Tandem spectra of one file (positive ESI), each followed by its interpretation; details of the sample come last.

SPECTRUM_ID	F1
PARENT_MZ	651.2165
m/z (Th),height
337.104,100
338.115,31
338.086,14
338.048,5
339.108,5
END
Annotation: Ion formula C36H36NaO10+; adduct and structure open. A better scan would help confirm this. tR 2.5 min.

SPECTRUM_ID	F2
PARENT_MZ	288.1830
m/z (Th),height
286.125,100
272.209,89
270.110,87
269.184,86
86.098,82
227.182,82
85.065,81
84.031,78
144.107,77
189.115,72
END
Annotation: Tentative composition C14H26NO5+. A better scan would help confirm this. tR 2.6 min.

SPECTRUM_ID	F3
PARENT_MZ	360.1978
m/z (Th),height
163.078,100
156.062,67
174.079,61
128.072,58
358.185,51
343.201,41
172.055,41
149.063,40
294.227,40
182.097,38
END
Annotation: By mass alone: 128.072 C6H10NO2+. tR 2.6 min.

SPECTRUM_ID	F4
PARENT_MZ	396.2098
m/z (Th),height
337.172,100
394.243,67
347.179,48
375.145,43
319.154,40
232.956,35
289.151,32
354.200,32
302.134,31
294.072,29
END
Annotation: Precursor loses C2H2O to 354.200. tR 2.7 min.

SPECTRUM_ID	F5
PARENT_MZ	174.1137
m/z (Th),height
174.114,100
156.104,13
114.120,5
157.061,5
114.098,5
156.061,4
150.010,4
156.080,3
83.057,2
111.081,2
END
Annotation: Tentative composition C8H16NO3+. A better scan would help confirm this. tR 2.7 min.

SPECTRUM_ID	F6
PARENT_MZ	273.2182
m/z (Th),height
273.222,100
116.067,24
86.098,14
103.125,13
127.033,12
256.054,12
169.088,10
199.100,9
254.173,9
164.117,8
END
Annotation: By mass alone: 86.098 C5H12N+. Possible markers: 86.098 (leucine or isoleucine immonium). tR 2.7 min.

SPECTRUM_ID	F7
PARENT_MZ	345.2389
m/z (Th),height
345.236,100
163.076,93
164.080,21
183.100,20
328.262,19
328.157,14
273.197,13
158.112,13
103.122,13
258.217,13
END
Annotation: By mass alone: 103.122 C5H15N2+. Ranked ion formulas (unconfirmed): C17H33N2O5+ (score 0.26, explains 51%). tR 2.7 min.

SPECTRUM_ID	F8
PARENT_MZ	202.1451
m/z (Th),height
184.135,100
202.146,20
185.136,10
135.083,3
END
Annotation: Ion formula C10H20NO3+; adduct and structure open. A better scan would help confirm this. tR 2.8 min.
Peak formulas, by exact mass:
m/z 184.135 C10H18NO2+ (loss of H2O)
m/z 202.146 C10H20NO3+ precursor

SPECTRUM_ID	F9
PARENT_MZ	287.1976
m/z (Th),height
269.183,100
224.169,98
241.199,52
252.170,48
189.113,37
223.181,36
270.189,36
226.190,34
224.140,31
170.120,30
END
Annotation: Precursor loses CH2O2 + H2O to 223.181. tR 2.8 min.

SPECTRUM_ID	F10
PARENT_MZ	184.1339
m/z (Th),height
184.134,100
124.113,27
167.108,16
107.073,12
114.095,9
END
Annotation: Ion C10H18NO2+, likely [M+H]+ of C10H17NO2; structure open. tR 2.8 min.
Peak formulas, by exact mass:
m/z 124.113 C8H14N+ (loss of C2H4O2)
m/z 167.108 C10H15O2+ (loss of NH3)
m/z 184.134 C10H18NO2+ precursor
Candidates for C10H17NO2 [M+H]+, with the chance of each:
O-acetyltropine, CC(=O)OC1CC2CCC(C1)N2C: 7%
methyl 2,3,3a,4,5,6,7,7a-octahydro-1H-indole-2-carboxylate, COC(=O)C1CC2CCCCC2N1: 3%
something else: 90%

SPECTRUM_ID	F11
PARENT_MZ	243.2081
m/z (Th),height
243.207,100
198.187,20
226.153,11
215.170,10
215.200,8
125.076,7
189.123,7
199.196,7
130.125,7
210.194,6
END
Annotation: Precursor loses CH3NO to 198.187. tR 2.8 min.

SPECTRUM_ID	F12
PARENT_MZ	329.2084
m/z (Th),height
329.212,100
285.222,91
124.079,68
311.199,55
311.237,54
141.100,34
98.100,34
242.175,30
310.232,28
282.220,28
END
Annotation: Precursor loses H2O to 311.199, CO2 to 285.222. tR 2.8 min.

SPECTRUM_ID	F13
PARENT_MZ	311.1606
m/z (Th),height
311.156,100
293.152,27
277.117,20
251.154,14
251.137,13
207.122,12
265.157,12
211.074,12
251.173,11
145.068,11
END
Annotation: Precursor loses H2O to 293.152, CH2O2 to 265.157. Ranked ion formulas (unconfirmed): C15H23N2O5+ (score 0.52, explains 55%). The first would be C15H22N2O5 as [M+H]+. Under C15H23N2O5+: fragments: 293.152 C15H21N2O4+, 277.117 C14H17N2O4+, 265.157 C14H21N2O3+, 251.137 C13H19N2O3+, 211.074 C14H11O2+, 207.122 C9H19O5+. tR 2.8 min.

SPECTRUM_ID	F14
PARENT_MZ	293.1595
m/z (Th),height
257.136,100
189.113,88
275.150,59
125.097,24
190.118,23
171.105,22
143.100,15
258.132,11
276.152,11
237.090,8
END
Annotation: Precursor loses H2O to 275.150. Ranked ion formulas (unconfirmed): C13H25O7+ (score 0.81, explains 46%). The first would be C13H24O7 as [M+H]+. Under C13H25O7+: assigned ions: 275.150 C13H23O6+, 257.136 C13H21O5+, 189.113 C9H17O4+, 125.097 C8H13O+. tR 2.8 min.

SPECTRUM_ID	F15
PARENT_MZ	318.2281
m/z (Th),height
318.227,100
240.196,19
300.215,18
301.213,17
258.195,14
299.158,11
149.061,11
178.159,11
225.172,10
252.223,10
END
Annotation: Tentative composition C16H32NO5+. A better scan would help confirm this. tR 2.9 min.

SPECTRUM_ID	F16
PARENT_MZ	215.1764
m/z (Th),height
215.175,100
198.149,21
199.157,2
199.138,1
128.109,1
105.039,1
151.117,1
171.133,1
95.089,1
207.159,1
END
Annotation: Precursor loses NH3 to 198.149. Ranked ion formulas (unconfirmed): C11H23N2O2+ (score 0.24, explains 29%). tR 2.9 min.

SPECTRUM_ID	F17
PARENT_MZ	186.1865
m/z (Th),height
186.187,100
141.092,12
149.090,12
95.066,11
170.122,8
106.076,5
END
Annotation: Tentative composition C11H24NO+. A better scan would help confirm this. tR 3.0 min.

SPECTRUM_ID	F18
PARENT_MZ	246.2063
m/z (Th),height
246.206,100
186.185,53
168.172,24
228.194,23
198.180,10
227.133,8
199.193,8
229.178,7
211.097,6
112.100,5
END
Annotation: Ion C13H28NO3+, likely [M+H]+ of C13H27NO3; structure open. tR 3.0 min.
Peak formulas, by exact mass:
m/z 186.185 C11H24NO+ (loss of C2H4O2)
m/z 228.194 C13H26NO2+ (loss of H2O)
m/z 229.178 C13H25O3+ (loss of NH3)
m/z 246.206 C13H28NO3+ precursor

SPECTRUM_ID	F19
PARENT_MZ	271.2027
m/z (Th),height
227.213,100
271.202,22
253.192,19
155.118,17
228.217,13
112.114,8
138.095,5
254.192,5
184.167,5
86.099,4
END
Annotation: Precursor loses H2O to 253.192, CO2 to 227.213. Ranked ion formulas (unconfirmed): C14H27N2O3+ (score 0.58, explains 43%). The first would be C14H26N2O3 as [M+H]+. Under C14H27N2O3+: fragment formulas: 253.192 C14H25N2O2+, 227.213 C13H27N2O+, 155.118 C8H15N2O+. tR 3.1 min.

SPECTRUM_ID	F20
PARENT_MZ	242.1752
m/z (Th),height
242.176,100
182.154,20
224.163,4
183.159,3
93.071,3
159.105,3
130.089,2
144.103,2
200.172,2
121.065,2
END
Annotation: Tentative composition C13H24NO3+. tR 3.2 min.
Peak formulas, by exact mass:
m/z 93.071 C7H9+ (loss of C6H15NO3)
m/z 121.065 C8H9O+ (loss of C5H15NO2)
m/z 144.103 C7H14NO2+ (loss of C6H10O)
m/z 182.154 C11H20NO+ (loss of C2H4O2)
m/z 224.163 C13H22NO2+ (loss of H2O)
m/z 242.176 C13H24NO3+ precursor

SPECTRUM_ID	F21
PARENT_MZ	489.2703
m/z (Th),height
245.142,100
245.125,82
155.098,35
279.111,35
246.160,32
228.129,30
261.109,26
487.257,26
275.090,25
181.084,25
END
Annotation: Tentative composition C24H41O10+. A better scan would help confirm this. Much of the strong signal is not assigned to this ion. tR 3.2 min.

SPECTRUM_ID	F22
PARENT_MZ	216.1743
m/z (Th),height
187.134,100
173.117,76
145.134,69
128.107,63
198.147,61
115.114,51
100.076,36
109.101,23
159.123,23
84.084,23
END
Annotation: Not annotated. tR 3.2 min.

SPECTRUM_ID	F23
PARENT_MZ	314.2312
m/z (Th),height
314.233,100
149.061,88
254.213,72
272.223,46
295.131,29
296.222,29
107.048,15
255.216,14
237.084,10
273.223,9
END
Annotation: Tentative composition C17H32NO4+. tR 3.3 min.
Peak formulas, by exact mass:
m/z 107.048 C7H7O+
m/z 149.061 C9H9O2+ (loss of C8H23NO2)
m/z 254.213 C15H28NO2+ (loss of C2H4O2)
m/z 272.223 C15H30NO3+ (loss of C2H2O)
m/z 296.222 C17H30NO3+ (loss of H2O)
m/z 314.233 C17H32NO4+ precursor

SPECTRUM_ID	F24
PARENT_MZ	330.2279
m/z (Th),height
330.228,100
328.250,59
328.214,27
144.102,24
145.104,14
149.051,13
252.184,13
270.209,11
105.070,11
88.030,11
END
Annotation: Tentative composition C17H32NO5+. A better scan would help confirm this. tR 3.3 min.

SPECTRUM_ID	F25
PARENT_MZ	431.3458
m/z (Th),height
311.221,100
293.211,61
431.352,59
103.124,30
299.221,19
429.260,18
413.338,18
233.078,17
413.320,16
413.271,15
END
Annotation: Precursor loses H2O to 413.338. By mass alone: 103.124 C5H15N2+. tR 3.3 min.

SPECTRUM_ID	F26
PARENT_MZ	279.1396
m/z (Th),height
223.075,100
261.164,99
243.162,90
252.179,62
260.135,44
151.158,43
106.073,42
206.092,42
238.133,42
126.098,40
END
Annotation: Tentative composition C19H19O2+. A better scan would help confirm this. Much of the strong signal is not assigned to this ion. tR 3.4 min.

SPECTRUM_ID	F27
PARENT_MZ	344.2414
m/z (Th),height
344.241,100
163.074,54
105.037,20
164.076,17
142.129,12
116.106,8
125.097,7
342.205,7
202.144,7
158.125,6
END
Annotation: Tentative composition C18H34NO5+. The call may need more than this one scan. tR 3.4 min.
Peak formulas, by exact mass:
m/z 125.097 C8H13O+
m/z 163.074 C10H11O2+ (loss of C8H23NO3)
m/z 202.144 C10H20NO3+ (loss of C8H14O2)
m/z 344.241 C18H34NO5+ precursor

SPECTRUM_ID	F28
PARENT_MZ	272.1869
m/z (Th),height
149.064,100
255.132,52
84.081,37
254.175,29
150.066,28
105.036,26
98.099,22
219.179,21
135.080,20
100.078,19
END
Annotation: Precursor loses H2O to 254.175. By mass alone: 84.081 C5H10N+. Possible markers: 84.081 (lysine or pipecolate immonium). tR 3.5 min.

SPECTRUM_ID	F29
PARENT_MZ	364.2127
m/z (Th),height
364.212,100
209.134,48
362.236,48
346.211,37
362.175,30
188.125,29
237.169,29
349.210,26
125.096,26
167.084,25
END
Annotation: Tentative composition C20H30NO5+. A better scan would help confirm this. Much of the strong signal is not assigned to this ion. tR 3.5 min.

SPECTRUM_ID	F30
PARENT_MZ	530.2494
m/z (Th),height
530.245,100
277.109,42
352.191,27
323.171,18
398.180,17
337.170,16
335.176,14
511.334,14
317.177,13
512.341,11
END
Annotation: Ranked ion formulas (unconfirmed): C25H41NO9P+ (score 0.13, explains 82%). tR 3.5 min.

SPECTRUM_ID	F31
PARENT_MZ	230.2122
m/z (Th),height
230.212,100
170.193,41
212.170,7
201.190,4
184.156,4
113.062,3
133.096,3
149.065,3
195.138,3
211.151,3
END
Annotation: Tentative composition C13H28NO2+. A better scan would help confirm this. tR 3.5 min.

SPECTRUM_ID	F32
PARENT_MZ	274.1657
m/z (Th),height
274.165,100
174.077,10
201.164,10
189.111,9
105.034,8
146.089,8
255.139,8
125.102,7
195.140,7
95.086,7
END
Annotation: By mass alone: 95.086 C7H11+. tR 3.6 min.

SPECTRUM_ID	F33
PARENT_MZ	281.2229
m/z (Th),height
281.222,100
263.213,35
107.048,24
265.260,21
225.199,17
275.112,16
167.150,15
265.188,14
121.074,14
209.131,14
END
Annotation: Tentative composition C16H29N2O2+. A better scan would help confirm this. tR 3.6 min.

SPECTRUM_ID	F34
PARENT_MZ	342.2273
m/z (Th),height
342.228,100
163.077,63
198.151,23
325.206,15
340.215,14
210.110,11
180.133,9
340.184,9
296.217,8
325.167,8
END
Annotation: Unknown. tR 3.6 min.

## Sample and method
Source: Homo sapiens
MS platform: maXis
Study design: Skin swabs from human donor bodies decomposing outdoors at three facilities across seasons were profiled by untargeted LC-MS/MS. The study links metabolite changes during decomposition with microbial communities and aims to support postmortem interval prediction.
Material: skin swab
Treatment: decomposition of donor body outdoors
Clinical group: deceased
Method: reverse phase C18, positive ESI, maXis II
Extract: 80% methanol
Project: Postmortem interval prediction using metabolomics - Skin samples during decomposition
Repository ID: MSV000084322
